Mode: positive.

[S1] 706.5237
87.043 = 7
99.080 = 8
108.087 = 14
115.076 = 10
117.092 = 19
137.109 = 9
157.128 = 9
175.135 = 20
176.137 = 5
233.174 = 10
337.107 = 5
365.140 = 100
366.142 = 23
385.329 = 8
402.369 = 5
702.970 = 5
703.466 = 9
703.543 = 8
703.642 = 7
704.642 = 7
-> Small ions: 137.109 C8H13N2+, 87.043 C4H7O2+. RT = 550 s

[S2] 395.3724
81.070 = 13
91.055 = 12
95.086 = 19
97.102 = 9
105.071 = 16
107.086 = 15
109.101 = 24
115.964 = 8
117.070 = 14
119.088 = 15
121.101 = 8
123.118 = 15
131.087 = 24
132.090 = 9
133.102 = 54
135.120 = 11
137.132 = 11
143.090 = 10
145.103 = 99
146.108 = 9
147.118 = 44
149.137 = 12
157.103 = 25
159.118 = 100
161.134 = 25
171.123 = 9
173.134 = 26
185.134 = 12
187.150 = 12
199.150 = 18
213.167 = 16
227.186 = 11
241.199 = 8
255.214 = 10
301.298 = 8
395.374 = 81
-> Candidate ion formulas, none certain: C29H47+ (97% of fragment height). Small ions: 123.118 C9H15+, 107.086 C8H11+, 97.102 C7H13+. RT = 553 s

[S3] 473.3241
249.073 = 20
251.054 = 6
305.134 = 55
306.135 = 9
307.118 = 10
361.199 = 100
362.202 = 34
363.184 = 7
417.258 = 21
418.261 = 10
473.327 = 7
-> Tentative composition C29H46O3P+. A better scan would help confirm this. Some main peaks are unassigned, so the spectrum may be mixed. RT = 557 s

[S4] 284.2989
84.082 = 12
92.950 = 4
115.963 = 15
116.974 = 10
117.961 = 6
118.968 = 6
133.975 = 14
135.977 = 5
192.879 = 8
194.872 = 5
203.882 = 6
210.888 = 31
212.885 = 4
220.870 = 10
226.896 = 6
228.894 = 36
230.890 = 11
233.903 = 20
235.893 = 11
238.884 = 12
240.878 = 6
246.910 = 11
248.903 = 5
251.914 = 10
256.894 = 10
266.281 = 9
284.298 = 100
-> Likely inorganic or metal-containing ion. (p = 0.80). RT = 559 s

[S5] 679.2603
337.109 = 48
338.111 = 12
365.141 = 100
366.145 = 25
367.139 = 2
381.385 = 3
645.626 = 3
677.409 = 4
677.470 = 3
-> Candidate ion formulas, none certain: C33H43O15+ (79% of fragment height); C31H44NaO15+ (79% of fragment height). RT = 559 s

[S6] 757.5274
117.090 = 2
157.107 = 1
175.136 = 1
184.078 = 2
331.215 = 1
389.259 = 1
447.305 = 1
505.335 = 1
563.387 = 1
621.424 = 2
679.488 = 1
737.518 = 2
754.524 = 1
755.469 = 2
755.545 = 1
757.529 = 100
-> Tentative composition C42H75N2NaO6P+. Another ion of the same compound would help confirm this. (p = 0.88). RT = 563 s

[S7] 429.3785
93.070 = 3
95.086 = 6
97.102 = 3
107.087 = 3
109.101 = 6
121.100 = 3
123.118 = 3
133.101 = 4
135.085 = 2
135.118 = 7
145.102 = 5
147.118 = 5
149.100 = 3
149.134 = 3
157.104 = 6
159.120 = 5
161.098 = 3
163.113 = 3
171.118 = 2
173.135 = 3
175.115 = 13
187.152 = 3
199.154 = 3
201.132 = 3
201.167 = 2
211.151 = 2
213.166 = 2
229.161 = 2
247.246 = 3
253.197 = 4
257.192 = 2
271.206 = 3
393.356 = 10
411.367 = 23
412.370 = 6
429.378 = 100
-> Likely formula C29H48O2 ([M+H]+, ion C29H49O2+). Likely class: Steroids and steroid derivatives. A better scan would help confirm this. (p = 0.82). RT = 564 s.
Possible structures for C29H48O2 [M+H]+ (probability): CCC(CCC(C)C1CCC2C3C(=O)C=C4CC(O)CCC4(C)C3CCC12C)C(C)C, p=0.27; CCC(CCC(C)C1CCC2C3C(C=O)=C4CC(O)CCC4(C)C3CCC12C)C(C)C, p=0.08; Stigmastane-3,6-dione, CCC(CCC(C)C1CCC2C3CC(=O)C4CC(=O)CCC4(C)C3CCC12C)C(C)C, p=0.04; CCC(CCC(C)C1CCC2C3C(=O)C(=O)C4CCCCC4(C)C3CCC12C)C(C)C, p=0.03; not listed, p=0.58

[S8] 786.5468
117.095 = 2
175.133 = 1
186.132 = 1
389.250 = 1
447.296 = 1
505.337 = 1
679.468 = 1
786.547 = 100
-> Tentative composition C44H78NNaO7P+. Another ion of the same compound would help confirm this. RT = 574 s

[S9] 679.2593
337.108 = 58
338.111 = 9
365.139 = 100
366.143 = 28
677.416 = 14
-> Candidate ion formulas, none certain: C33H43O15+ (87% of fragment height). RT = 592 s

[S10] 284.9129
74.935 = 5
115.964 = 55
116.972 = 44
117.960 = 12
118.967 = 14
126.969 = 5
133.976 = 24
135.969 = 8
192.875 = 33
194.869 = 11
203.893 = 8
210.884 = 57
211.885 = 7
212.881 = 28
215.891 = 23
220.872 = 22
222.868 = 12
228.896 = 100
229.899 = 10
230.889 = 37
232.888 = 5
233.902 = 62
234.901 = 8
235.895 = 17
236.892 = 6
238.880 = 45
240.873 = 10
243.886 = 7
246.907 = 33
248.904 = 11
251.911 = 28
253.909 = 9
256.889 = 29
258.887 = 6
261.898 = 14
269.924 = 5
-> Likely inorganic or metal-containing ion. (p = 0.80). RT = 636 s

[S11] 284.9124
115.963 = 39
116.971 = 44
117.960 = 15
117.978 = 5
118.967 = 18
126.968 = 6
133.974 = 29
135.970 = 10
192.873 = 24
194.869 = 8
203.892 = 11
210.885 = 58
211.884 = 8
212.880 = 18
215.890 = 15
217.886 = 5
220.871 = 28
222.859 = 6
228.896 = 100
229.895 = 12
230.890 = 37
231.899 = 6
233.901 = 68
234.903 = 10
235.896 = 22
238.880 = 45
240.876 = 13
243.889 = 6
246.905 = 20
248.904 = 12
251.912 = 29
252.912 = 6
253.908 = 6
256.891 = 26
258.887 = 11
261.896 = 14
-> Likely inorganic or metal-containing ion. (p = 0.80). RT = 666 s

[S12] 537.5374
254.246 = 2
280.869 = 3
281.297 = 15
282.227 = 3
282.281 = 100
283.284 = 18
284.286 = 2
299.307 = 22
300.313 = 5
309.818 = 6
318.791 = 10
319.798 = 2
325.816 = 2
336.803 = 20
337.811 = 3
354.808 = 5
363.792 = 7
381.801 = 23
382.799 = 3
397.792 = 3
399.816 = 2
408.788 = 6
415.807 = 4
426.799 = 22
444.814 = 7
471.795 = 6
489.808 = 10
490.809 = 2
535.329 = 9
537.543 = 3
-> Fragment formulas: 299.307 C18H39N2O+, 282.281 C18H36NO+. [M+H]+ of C34H68N2O2; a weak lead is N-[2-(hexadecanoylamino)ethyl]hexadecanamide, CCCCCCCCCCCCCCCC(=O)NCCNC(=O)CCCCCCCCCCCCCCC or something close to it. Likely class: Fatty Acyls. (p = 0.65). RT = 678 s.
Possible structures for C34H68N2O2 [M+H]+ (probability): N-[2-(hexadecanoylamino)ethyl]hexadecanamide, CCCCCCCCCCCCCCCC(=O)NCCNC(=O)CCCCCCCCCCCCCCC, p=0.65; not listed, p=0.35

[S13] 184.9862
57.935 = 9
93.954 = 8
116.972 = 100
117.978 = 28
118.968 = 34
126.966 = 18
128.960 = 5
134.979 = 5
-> Likely inorganic or metal-containing ion. (p = 0.80). RT = 696 s

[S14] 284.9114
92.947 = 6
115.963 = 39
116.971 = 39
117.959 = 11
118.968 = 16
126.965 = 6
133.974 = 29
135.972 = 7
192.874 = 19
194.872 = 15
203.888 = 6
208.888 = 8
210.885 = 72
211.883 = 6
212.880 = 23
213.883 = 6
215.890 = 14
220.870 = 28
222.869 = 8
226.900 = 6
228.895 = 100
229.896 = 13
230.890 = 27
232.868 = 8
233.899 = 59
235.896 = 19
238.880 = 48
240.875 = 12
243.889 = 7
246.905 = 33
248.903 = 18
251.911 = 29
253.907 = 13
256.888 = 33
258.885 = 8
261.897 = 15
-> Likely inorganic or metal-containing ion. (p = 0.80). RT = 698 s

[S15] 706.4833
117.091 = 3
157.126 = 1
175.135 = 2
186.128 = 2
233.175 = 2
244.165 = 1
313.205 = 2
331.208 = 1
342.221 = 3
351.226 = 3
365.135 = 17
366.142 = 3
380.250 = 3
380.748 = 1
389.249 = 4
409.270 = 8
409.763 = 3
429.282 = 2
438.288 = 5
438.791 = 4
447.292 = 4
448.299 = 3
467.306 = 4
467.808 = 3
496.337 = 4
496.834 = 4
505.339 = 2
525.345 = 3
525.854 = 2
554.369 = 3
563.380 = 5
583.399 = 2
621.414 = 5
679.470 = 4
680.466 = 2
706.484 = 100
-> Candidate ion formulas, none certain: C40H69NO7P+ (82% of fragment height). Mass differences fit HCN to 679.470. RT = 704 s

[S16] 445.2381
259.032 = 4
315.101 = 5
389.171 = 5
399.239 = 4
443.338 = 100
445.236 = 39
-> Fragment formulas: 389.171 C16H31NaO7P+, 315.101 C12H21NaO6P+, 259.032 C8H13NaO6P+. Tentative composition C20H39NaO7P+. Some main peaks are unassigned, so the spectrum may be mixed. RT = 706 s

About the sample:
Source: Homo sapiens
MS platform: maXis
Preparation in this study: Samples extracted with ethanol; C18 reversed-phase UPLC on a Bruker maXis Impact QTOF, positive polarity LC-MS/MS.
Material: skin swab
Method: C18 RP-UPLC maXis Impact positive mode
Clinical group: healthy late preterm infant
Repository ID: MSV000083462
